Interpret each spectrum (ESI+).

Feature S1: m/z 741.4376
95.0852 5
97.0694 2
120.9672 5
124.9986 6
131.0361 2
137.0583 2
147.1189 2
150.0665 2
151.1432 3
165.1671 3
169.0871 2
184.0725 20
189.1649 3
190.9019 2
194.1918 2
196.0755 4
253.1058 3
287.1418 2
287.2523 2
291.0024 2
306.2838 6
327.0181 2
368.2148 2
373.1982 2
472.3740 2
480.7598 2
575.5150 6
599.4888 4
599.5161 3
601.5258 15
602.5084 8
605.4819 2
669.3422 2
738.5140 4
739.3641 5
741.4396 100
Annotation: By mass alone: 169.0871 C9H13O3+, 95.0852 C7H11+. Elutes at 859 s.

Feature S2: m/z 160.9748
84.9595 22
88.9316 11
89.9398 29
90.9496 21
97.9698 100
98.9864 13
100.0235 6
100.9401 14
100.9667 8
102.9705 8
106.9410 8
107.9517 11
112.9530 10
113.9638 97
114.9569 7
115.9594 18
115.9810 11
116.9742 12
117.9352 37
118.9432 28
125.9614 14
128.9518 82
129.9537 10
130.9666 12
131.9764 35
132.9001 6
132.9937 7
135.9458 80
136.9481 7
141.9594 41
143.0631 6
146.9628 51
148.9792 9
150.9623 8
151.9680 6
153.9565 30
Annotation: Reads as inorganic or metal-containing ion. Elutes at 901 s.

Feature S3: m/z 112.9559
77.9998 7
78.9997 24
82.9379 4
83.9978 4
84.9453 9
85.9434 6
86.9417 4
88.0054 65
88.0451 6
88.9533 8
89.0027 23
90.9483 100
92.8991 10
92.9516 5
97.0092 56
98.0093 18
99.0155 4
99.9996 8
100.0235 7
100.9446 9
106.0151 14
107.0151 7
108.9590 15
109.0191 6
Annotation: Tentative composition C2H3Cl2O+. Possibly formed in the source. Much of the strong signal is not assigned to this ion. Elutes at 901 s.

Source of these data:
Source: Homo sapiens
Acquired on: maXis 4G
Preparation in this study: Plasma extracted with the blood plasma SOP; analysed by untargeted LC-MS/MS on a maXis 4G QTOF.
Clinical group: healthy
Material: blood plasma
Title: Nobel twin study blood plasma
